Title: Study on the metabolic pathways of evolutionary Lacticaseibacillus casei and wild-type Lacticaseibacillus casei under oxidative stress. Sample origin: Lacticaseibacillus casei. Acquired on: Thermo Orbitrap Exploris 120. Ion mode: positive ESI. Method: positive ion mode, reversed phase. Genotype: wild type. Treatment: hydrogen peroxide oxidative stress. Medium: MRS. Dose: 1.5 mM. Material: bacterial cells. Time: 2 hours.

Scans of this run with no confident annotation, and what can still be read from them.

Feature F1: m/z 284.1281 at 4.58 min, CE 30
- BIG PEAKS [>30%]: 120.081 [C8H10N+] 166.086 [C9H12NO2+]
- MID-SIZE PEAKS [5-30%]: 91.054 [C7H7+] 116.972 215.890 220.869 233.899 243.884 256.916 261.894
Identity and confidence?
[M+H]+ of C17H17NO3; best candidate, uncertain: O=C(Cc1ccccc1)NC(Cc1ccccc1)C(=O)O. Likely class: Carboxylic acids and derivatives. (p = 0.67) The spectrum may be mixed.
Possible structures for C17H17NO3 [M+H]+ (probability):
  0.67 O=C(Cc1ccccc1)NC(Cc1ccccc1)C(=O)O
  0.33 something else

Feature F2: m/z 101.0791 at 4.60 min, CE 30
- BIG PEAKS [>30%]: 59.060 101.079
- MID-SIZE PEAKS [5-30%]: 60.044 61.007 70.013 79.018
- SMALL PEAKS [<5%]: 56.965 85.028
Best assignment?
No confident match or formula. The spectrum may be mixed.

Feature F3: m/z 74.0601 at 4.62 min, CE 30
- BIG PEAKS [>30%]: 43.018 [C2H3O+ (loss of CH5N)] 58.029 [C2H4NO+ (loss of CH4)] 58.065 59.073
What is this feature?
Composition C3H8NO+; not identified further. May be an in-source fragment. (p = 1.00)

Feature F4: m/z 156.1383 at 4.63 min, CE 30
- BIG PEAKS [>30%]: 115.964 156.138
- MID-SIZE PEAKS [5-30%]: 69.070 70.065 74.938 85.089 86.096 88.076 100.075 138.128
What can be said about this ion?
Ion C9H18NO+, likely [M+H]+ of C9H17NO; structure open.

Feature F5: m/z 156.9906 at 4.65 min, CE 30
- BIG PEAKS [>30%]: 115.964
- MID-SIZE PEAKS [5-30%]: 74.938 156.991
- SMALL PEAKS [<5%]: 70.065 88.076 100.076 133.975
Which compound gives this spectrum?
Reads as inorganic or metal-containing ion. (p = 0.80)

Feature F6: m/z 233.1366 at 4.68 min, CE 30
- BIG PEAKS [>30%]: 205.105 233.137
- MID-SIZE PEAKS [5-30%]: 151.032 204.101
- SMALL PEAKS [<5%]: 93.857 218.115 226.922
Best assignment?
Composition C14H18NO2+; not identified further. The selected precursor is its M+1 isotope peak.

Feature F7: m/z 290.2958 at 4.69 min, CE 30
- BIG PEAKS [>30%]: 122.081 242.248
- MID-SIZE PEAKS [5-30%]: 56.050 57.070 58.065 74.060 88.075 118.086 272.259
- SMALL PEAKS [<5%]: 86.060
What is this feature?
By mass alone: 88.075 C4H10NO+, 74.060 C3H8NO+, 58.065 C3H8N+, 57.070 C4H9+, 56.050 C3H6N+. The spectrum may be mixed.

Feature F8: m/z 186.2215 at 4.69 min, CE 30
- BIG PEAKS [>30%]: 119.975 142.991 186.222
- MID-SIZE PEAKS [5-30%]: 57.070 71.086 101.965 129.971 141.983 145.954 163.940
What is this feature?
Composition C12H28N+; not identified further. Some main peaks are unassigned, so the spectrum may be mixed. The spectrum may be mixed.

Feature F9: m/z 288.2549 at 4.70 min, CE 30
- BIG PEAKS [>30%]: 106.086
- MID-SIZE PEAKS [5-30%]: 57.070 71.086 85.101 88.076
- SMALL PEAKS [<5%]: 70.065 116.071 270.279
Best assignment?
By mass alone: 106.086 C4H12NO2+, 88.076 C4H10NO+, 85.101 C6H13+, 71.086 C5H11+, 57.070 C4H9+. The spectrum may be mixed.

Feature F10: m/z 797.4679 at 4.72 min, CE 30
- BIG PEAKS [>30%]: 141.018 [C6H5O4+] 203.179 [C15H23+] 217.195 [C16H25+] 423.362 [C30H47O+] 441.373 [C30H49O2+]
- MID-SIZE PEAKS [5-30%]: 89.059 [C4H9O2+] 95.086 [C7H11+] 109.101 [C8H13+] 163.148 [C12H19+] 405.352 [C30H45+]
Annotation?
[M+H]+ of C42H68O14; a weak lead is Soyasaponin III, CC1(C)CC(O)C2(C)CCC3(C)C(=CCC4C5(C)CCC(OC6OC(C(=O)O)C(O)C(O)C6OC6OC(CO)C(O)C(O)C6O)C(C)(CO)C5CCC43C)C2C1 or something close to it. (p = 0.52).
Possible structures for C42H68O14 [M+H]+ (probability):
  0.29 Soyasaponin III, CC1(C)CC(O)C2(C)CCC3(C)C(=CCC4C5(C)CCC(OC6OC(C(=O)O)C(O)C(O)C6OC6OC(CO)C(O)C(O)C6O)C(C)(CO)C5CCC43C)C2C1
  0.71 something else

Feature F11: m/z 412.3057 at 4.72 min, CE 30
- BIG PEAKS [>30%]: 100.076 [C5H10NO+] 110.096 [C7H12N+] 212.165 [C12H22NO2+] 284.186 [C15H26NO4+] 412.305 [C23H42NO5+ precursor]
- MID-SIZE PEAKS [5-30%]: 84.081 [C5H10N+] 226.180 [C13H24NO2+] 238.181 [C14H24NO2+] 252.196 [C15H26NO2+] 324.218 [C18H30NO4+ (loss of C5H12O)]
What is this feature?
Best ion formula, uncertain: C23H42NO5+. (p = 0.82)

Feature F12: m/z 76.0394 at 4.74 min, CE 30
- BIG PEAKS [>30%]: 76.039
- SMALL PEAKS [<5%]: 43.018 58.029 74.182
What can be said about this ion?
Composition C2H6NO2+; not identified further.

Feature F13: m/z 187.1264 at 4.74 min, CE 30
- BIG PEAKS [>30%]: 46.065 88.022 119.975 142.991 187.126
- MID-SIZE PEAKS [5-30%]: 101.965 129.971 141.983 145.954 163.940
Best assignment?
Best ion formula, uncertain: C9H19N2S+. This spectrum alone may not be enough to confirm it. Some main peaks are unassigned, so the spectrum may be mixed. The spectrum may be mixed.

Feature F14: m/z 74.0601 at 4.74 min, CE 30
- BIG PEAKS [>30%]: 74.060 [C3H8NO+ precursor]
- MID-SIZE PEAKS [5-30%]: 46.065 [C2H8N+ (loss of CO)] 56.049 [C3H6N+ (loss of H2O)]
- SMALL PEAKS [<5%]: 57.034 [C3H5O+ (loss of NH3)]
What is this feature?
Ion C3H8NO+, likely [M+H]+ of C3H7NO; structure open. (p = 0.88) The spectrum may be mixed.
Possible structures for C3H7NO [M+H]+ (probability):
  0.24 Aminoacetone, CC(=O)CN
  0.09 Propanamide, CCC(N)=O
  0.03 2-aminoprop-2-en-1-ol, C=C(N)CO
  0.64 something else

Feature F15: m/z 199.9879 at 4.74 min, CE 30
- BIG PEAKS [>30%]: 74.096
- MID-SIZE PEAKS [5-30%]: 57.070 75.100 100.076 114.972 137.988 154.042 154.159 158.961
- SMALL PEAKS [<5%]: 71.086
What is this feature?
No confident match or formula.

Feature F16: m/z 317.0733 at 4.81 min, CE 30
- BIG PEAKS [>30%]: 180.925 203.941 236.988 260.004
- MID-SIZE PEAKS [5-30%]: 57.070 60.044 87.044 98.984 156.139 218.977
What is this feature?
By mass alone: 87.044 C4H7O2+, 60.044 C2H6NO+, 57.070 C4H9+.

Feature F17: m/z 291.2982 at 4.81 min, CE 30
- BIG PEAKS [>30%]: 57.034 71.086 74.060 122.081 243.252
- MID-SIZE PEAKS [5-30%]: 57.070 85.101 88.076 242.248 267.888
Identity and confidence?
By mass alone: 88.076 C4H10NO+, 85.101 C6H13+, 74.060 C3H8NO+, 71.086 C5H11+, 57.070 C4H9+, 57.034 C3H5O+.

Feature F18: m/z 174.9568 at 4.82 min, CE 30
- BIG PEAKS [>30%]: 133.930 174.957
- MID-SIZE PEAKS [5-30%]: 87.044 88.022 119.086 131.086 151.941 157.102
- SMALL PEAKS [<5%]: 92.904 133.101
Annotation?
Reads as inorganic or metal-containing ion. (p = 0.80)

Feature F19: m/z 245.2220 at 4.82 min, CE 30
- BIG PEAKS [>30%]: 57.070 [C4H9+] 62.060 [C2H8NO+] 156.138 [C9H18NO+ (loss of C4H11NO)] 227.256
- MID-SIZE PEAKS [5-30%]: 71.085 [C5H11+] 85.101 [C6H13+] 86.104 100.076 [C5H10NO+] 120.081 [C8H10N+] 226.253
What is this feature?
Best ion formula, uncertain: C13H29N2O2+. A better scan would help confirm this. (p = 0.72) The spectrum may be mixed.
Possible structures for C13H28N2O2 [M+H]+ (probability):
  0.10 2-amino-N-hexyl-N-(2-hydroxyethyl)-3-methylbutanamide, CCCCCCN(CCO)C(=O)C(N)C(C)C
  0.90 something else

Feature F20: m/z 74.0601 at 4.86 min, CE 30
- BIG PEAKS [>30%]: 74.060 [C3H8NO+ precursor]
- MID-SIZE PEAKS [5-30%]: 46.065 [C2H8N+ (loss of CO)] 56.049 [C3H6N+ (loss of H2O)]
- SMALL PEAKS [<5%]: 57.034 [C3H5O+ (loss of NH3)]
Best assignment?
Ion C3H8NO+, likely [M+H]+ of C3H7NO; structure open. (p = 0.87).
Possible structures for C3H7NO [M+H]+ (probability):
  0.24 Aminoacetone, CC(=O)CN
  0.09 Propanamide, CCC(N)=O
  0.03 2-aminoprop-2-en-1-ol, C=C(N)CO
  0.64 something else

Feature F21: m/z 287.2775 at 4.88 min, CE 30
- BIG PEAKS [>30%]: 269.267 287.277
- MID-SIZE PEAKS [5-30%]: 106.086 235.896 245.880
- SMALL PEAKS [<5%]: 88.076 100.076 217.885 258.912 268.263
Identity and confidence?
Composition C17H36NO2+; not identified further. The selected precursor is its M+1 isotope peak.

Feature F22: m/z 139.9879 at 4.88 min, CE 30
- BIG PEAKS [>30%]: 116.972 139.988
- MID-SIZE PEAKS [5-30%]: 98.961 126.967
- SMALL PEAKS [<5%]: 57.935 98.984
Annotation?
Reads as inorganic or metal-containing ion. (p = 0.80)

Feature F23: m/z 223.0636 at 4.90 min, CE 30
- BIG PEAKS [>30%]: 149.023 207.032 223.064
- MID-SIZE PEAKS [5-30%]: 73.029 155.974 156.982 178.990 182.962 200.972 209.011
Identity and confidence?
Reads as siloxane background ion. (p = 0.95)

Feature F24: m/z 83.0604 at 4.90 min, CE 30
- BIG PEAKS [>30%]: 42.034 [C2H4N+ (loss of C2H3N)]
Which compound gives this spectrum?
Composition C4H7N2+; not identified further. May be an in-source fragment. (p = 0.99)

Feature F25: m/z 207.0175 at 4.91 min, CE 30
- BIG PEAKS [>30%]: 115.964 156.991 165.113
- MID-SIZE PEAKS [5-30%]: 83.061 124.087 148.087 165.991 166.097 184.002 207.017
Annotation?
By mass alone: 83.061 C4H7N2+.

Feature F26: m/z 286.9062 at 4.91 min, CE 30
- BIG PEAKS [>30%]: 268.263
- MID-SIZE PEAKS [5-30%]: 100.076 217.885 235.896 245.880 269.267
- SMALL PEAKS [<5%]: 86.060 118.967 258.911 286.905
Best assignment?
Reads as inorganic or metal-containing ion. A better scan would help confirm this. (p = 0.78) The spectrum may be mixed.

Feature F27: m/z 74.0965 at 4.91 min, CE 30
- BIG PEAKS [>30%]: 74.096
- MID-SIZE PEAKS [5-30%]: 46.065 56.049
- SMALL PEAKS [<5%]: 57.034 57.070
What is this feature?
Composition C4H12N+; not identified further. The spectrum may be mixed.

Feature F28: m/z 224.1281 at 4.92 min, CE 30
- BIG PEAKS [>30%]: 165.055 [C9H9O3+ (loss of C3H9N)] 224.128 [C12H18NO3+ precursor]
- MID-SIZE PEAKS [5-30%]: 58.065 [C3H8N+] 93.070 [C7H9+] 121.065 [C8H9O+] 137.964 156.983 178.991 182.962 200.972
Annotation?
Composition C12H18NO3+; not identified further. A better scan would help confirm this. (p = 0.98)

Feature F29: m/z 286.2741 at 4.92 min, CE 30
- BIG PEAKS [>30%]: 268.263 [C17H34NO+ (loss of H2O)] 286.274 [C17H36NO2+ precursor]
- MID-SIZE PEAKS [5-30%]: 100.076 [C5H10NO+] 217.885 235.896 245.880 258.912 263.891
- SMALL PEAKS [<5%]: 234.901 244.886
What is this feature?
Ion C17H36NO2+, likely [M+H]+ of C17H35NO2; structure open. (p = 0.75)

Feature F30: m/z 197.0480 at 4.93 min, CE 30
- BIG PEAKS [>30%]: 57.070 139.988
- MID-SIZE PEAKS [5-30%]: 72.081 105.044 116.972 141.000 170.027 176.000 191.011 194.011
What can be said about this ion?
By mass alone: 105.044 C6H5N2+, 57.070 C4H9+.

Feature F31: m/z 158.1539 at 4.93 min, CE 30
- BIG PEAKS [>30%]: 158.154 [C9H20NO+ precursor]
- MID-SIZE PEAKS [5-30%]: 102.091 [C5H12NO+ (loss of C4H8)] 117.959
- SMALL PEAKS [<5%]: 46.029 [CH4NO+] 57.070 [C4H9+] 77.039 95.049 105.045 114.971 141.000
Which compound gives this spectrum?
Best ion formula, uncertain: C9H20NO+. (p = 0.74)

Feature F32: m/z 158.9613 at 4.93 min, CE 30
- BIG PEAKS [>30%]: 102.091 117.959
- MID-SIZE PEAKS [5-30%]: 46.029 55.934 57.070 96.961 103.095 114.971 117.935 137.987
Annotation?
Probably not a sample metabolite as such: iron adduct ion, FeC4H4N2Na+. A better scan would help confirm this. (p = 0.91)

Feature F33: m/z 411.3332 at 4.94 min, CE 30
- BIG PEAKS [>30%]: 411.333 [C22H43N4O3+ precursor]
- MID-SIZE PEAKS [5-30%]: 116.071 [C5H10NO2+] 158.093 [C6H12N3O2+] 175.119 [C6H15N4O2+] 352.284 [C21H38NO3+ (loss of CH5N3)] 394.306 [C22H40N3O3+ (loss of NH3)]
- SMALL PEAKS [<5%]: 70.065 [C4H8N+] 112.087 [C5H10N3+] 115.087 [C5H11N2O+] 351.301 [C21H39N2O2+ (loss of CH4N2O)]
Annotation?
Tentatively the lipid FA 16:1 amide of arginine (C22H42N4O3, [M+H]+). (p = 0.65)

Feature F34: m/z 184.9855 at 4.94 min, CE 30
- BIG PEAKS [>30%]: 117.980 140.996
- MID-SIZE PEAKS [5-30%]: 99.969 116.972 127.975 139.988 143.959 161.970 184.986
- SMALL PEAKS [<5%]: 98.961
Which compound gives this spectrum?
Reads as inorganic or metal-containing ion. (p = 0.80)
